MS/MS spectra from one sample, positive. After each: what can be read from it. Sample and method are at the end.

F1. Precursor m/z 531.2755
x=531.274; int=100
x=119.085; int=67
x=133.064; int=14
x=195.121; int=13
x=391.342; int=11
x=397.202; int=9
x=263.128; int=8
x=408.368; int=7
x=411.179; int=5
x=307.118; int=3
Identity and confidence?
Best ion formula, uncertain: C33H39O6+. This ion alone may not settle the call. Retention 2.7 min.
Peak formulas, by exact mass: 119.085 C9H11+; 133.064 C9H9O+; 195.121 C8H19O5+; 263.128 C15H19O4+; 307.118 C16H19O6+; 397.202 C24H29O5+; 411.179 C24H27O6+; 531.274 C33H39O6+ precursor

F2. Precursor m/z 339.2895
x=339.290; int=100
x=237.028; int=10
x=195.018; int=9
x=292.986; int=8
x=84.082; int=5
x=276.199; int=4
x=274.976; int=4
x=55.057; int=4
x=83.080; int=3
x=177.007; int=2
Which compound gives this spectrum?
By mass alone: 84.082 C5H10N+. Commonly read as 84.082 (lysine or pipecolate immonium), though other structures fit. Formula: undetermined. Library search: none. Retention 2.9 min.

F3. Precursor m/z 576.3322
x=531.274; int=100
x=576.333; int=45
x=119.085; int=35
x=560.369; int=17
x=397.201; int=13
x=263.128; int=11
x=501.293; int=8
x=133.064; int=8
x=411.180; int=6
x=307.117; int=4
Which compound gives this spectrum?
Losses from the precursor: C2H7N to 531.274. Ranked ion formulas (unconfirmed): C28H51NO9P+ 0.17. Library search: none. Retention 2.9 min.

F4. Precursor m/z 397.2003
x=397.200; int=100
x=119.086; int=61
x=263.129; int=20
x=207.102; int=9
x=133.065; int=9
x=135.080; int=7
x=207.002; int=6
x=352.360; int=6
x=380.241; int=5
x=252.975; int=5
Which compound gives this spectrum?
By mass alone: 119.086 C9H11+. Formula: undetermined. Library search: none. Retention 3.1 min.

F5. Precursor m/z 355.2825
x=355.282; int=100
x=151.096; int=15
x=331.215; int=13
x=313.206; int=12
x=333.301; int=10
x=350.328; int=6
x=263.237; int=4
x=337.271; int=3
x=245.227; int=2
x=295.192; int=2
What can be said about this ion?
Best ion formula, uncertain: C19H40NaO4+. Retention 2.3 min.

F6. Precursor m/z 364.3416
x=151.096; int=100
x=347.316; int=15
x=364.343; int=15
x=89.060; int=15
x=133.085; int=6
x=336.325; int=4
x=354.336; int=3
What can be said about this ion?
Tentatively 2-[2-(2-tetradecoxyethoxy)ethoxy]ethanol, CCCCCCCCCCCCCCOCCOCCOCCO or a related isomer (C20H42O4, [M+NH4]+). Class: Organooxygen compounds. Retention 2.7 min.
Ranked candidates for C20H42O4 [M+NH4]+: 2-[2-(2-tetradecoxyethoxy)ethoxy]ethanol, CCCCCCCCCCCCCCOCCOCCOCCO (0.57); none of these (0.43)
Peak formulas, by exact mass: 151.096 C6H15O4+; 347.316 C20H43O4+; 364.343 C20H46NO4+ precursor

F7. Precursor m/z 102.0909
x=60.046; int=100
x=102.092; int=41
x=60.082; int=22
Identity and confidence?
Best ion formula, uncertain: C5H12NO+. Retention 3.0 min.
Peak formulas, by exact mass: 60.046 C2H6NO+; 60.082 C3H10N+; 102.092 C5H12NO+ precursor

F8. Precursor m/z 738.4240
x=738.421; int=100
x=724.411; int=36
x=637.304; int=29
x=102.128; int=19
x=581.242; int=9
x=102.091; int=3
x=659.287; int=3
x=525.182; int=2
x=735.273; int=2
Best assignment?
By mass alone: 102.128 C6H16N+. Ranked ion formulas (unconfirmed): C42H60NO10+ 0.21; C35H64NO15+ 0.13. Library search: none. Retention 2.7 min.

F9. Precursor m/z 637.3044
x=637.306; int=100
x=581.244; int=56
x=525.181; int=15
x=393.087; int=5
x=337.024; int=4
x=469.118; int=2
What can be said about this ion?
Best ion formula, uncertain: C33H51O8P2+. This ion alone may not settle the call. Retention 2.6 min.
Peak formulas, by exact mass: 393.087 C15H23O8P2+; 469.118 C21H27O8P2+; 525.181 C25H35O8P2+; 581.244 C29H43O8P2+; 637.306 C33H51O8P2+ precursor

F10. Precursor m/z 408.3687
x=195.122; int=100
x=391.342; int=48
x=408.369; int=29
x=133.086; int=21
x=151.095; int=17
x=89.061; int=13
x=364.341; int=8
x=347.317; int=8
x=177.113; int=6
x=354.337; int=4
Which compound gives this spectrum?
Tentatively 2-[2-[2-(2-tetradecoxyethoxy)ethoxy]ethoxy]ethanol, CCCCCCCCCCCCCCOCCOCCOCCOCCO or a related isomer (C22H46O5, [M+NH4]+). Class: Organooxygen compounds. Retention 2.7 min.
Ranked candidates for C22H46O5 [M+NH4]+: 2-[2-[2-(2-tetradecoxyethoxy)ethoxy]ethoxy]ethanol, CCCCCCCCCCCCCCOCCOCCOCCOCCO (0.50); none of these (0.50)
Peak formulas, by exact mass: 151.095 C6H15O4+; 195.122 C8H19O5+; 347.317 C20H43O4+; 391.342 C22H47O5+; 408.369 C22H50NO5+ precursor

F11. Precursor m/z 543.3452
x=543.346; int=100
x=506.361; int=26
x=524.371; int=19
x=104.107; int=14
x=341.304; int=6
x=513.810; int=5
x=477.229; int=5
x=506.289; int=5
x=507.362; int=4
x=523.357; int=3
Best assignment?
Best ion formula, uncertain: C27H53NaO7P+. This ion alone may not settle the call. Retention 2.5 min.

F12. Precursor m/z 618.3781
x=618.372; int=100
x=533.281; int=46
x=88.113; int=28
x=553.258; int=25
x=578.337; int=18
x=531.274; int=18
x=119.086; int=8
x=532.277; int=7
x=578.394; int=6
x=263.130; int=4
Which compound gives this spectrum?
By mass alone: 119.086 C9H11+, 88.113 C5H14N+. Formula: undetermined. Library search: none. Retention 2.9 min.

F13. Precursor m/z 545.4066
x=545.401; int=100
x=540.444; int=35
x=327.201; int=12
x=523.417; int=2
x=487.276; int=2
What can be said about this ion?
Best ion formula, uncertain: C28H58NaO8+. This ion alone may not settle the call. Retention 2.4 min.

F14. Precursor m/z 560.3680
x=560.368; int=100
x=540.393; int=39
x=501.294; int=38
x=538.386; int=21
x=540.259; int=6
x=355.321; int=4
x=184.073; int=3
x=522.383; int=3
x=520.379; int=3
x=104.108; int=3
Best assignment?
The ion is C27H56NNaO7P+. Retention 2.9 min.

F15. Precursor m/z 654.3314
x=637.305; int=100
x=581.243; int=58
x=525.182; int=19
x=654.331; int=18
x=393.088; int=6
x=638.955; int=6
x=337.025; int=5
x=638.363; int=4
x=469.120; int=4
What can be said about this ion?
[M+NH4]+ of C33H50O8P2; best candidate, uncertain: CC(C)(C)c1ccc(OP2(=O)OCC3(CO2)COP(=O)(Oc2ccc(C(C)(C)C)cc2C(C)(C)C)OC3)c(C(C)(C)C)c1. Retention 2.6 min.
Ranked candidates for C33H50O8P2 [M+NH4]+: CC(C)(C)c1ccc(OP2(=O)OCC3(CO2)COP(=O)(Oc2ccc(C(C)(C)C)cc2C(C)(C)C)OC3)c(C(C)(C)C)c1 (0.63); none of these (0.37)
Peak formulas, by exact mass: 393.088 C15H23O8P2+; 469.120 C21H27O8P2+; 525.182 C25H35O8P2+; 581.243 C29H43O8P2+; 637.305 C33H51O8P2+; 654.331 C33H54NO8P2+ precursor

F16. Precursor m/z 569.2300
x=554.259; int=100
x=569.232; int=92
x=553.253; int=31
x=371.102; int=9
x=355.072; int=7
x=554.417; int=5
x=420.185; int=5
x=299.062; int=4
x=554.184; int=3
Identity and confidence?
Best ion formula, uncertain: C33H38KO6+. This ion alone may not settle the call. Much of the strong signal is not assigned to this ion. Retention 3.1 min.

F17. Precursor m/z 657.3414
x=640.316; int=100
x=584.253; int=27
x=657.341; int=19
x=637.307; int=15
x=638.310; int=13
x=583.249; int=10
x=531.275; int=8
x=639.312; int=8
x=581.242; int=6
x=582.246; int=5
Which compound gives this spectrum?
Losses from the precursor: NH3 to 640.316. Ranked ion formulas (unconfirmed): C39H44F3N4O2+ 0.11; C32H53N2O10S+ 0.08. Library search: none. Retention 2.7 min.

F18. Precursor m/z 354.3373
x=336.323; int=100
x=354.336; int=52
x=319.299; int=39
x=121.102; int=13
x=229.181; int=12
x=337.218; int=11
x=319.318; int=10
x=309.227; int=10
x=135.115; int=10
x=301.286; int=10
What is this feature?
Best ion formula, uncertain: C22H44NO2+. Retention 2.7 min.

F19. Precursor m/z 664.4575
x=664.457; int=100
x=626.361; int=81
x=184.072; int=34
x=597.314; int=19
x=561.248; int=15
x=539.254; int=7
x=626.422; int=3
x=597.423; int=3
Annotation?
Best ion formula, uncertain: C34H67NO9P+. Retention 3.0 min.

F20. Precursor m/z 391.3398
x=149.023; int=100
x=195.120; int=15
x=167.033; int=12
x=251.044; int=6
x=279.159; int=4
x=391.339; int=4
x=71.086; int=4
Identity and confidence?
Best ion formula, uncertain: C22H47O5+. This scan alone may not settle the call. Retention 2.6 min.

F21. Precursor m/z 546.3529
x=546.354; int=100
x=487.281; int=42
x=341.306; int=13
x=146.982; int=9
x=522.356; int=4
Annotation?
Likely the lipid LPC 18:0 (C26H54NO7P, [M+Na]+). Retention 2.3 min.
Peak formulas, by exact mass: 146.982 C2H5NaO4P+; 341.306 C21H41O3+; 487.281 C23H45NaO7P+; 546.354 C26H54NNaO7P+ precursor

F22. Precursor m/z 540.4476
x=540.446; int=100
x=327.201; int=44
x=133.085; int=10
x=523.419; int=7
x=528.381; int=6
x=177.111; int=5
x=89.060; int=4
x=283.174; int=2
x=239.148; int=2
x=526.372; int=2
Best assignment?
C28H62NO8+; most likely C28H58O8 as [M+NH4]+. No structure assigned. Retention 2.4 min.
Ranked candidates for C28H58O8 [M+NH4]+: CCCCCCCCCCCCCCOCCOCCOCCOCCOCCOCCOCCO (0.26); CCCCCCCCCCCCC(C)OCCOCCOCCOCCOCCOCCOCCO (in silico) (0.06); none of these (0.68)
Peak formulas, by exact mass: 283.174 C12H27O7+; 327.201 C14H31O8+; 523.419 C28H59O8+; 540.446 C28H62NO8+ precursor

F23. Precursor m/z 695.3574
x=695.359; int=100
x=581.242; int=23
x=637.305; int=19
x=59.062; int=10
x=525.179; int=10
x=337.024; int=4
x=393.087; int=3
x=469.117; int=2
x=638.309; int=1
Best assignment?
Best ion formula, uncertain: C35H57N2O8P2+. This ion alone may not settle the call. Retention 2.6 min.
Peak formulas, by exact mass: 469.117 C21H27O8P2+; 525.179 C25H35O8P2+; 581.242 C29H43O8P2+; 637.305 C33H51O8P2+; 695.359 C35H57N2O8P2+ precursor

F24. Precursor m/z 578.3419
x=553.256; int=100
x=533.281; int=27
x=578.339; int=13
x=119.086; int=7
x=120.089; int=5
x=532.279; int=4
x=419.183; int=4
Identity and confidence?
Losses from the precursor: C2H7N to 533.281. By mass alone: 119.086 C9H11+. Formula: undetermined. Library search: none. Retention 2.8 min.

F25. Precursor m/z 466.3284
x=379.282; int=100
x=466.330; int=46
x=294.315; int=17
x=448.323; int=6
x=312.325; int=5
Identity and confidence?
Best ion formula, uncertain: C23H49NO6P+. This scan alone may not settle the call. Retention 2.9 min.

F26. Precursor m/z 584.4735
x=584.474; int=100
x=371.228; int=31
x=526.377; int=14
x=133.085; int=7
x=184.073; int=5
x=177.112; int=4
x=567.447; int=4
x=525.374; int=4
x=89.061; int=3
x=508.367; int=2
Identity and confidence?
Tentatively CCCCCCCCCCCCCCOCCOCCOCCOCCOCCOCCOCCOCCO or a related isomer (C30H62O9, [M+NH4]+). Class: Organooxygen compounds. Retention 2.4 min.
Ranked candidates for C30H62O9 [M+NH4]+: CCCCCCCCCCCCCCOCCOCCOCCOCCOCCOCCOCCOCCO (0.39); CCCCCCCCCCCCC(C)OCCOCCOCCOCCOCCOCCOCCOCCO (in silico) (0.05); none of these (0.56)
Peak formulas, by exact mass: 89.061 C4H9O2+; 133.085 C6H13O3+; 177.112 C8H17O4+; 371.228 C16H35O9+; 567.447 C30H63O9+; 584.474 C30H66NO9+ precursor

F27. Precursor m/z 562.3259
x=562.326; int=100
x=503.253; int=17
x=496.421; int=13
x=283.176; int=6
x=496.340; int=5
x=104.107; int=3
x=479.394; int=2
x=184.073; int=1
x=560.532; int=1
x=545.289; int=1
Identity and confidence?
Best ion formula, uncertain: C26H54KNO7P+. This scan alone may not settle the call. Retention 2.5 min.
Peak formulas, by exact mass: 104.107 C5H14NO+; 503.253 C23H45KO7P+; 562.326 C26H54KNO7P+ precursor

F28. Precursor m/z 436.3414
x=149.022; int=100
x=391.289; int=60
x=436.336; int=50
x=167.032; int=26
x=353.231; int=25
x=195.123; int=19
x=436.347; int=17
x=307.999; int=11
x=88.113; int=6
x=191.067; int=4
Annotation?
The ion is C26H46NO4+. This scan alone may not settle the call. Much of the strong signal is not assigned to this ion. Retention 3.0 min.

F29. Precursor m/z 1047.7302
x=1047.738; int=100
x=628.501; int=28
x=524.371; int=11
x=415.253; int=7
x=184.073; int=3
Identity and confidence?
Best ion formula, uncertain: C52H109N2O14P2+. This scan alone may not settle the call. Retention 2.3 min.
Peak formulas, by exact mass: 184.073 C5H15NO4P+; 1047.738 C52H109N2O14P2+ precursor

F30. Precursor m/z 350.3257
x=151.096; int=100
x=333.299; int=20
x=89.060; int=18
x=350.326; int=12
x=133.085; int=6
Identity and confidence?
Tentatively 2-[2-(2-tridecoxyethoxy)ethoxy]ethanol, CCCCCCCCCCCCCOCCOCCOCCO or a related isomer (C19H40O4, [M+NH4]+). Class: Organooxygen compounds. Retention 2.3 min.
Ranked candidates for C19H40O4 [M+NH4]+: 2-[2-(2-tridecoxyethoxy)ethoxy]ethanol, CCCCCCCCCCCCCOCCOCCOCCO (0.51); none of these (0.49)
Peak formulas, by exact mass: 151.096 C6H15O4+; 333.299 C19H41O4+; 350.326 C19H44NO4+ precursor

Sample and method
Species: Mus musculus
Time: 10 months
Material: plasma
Treatment: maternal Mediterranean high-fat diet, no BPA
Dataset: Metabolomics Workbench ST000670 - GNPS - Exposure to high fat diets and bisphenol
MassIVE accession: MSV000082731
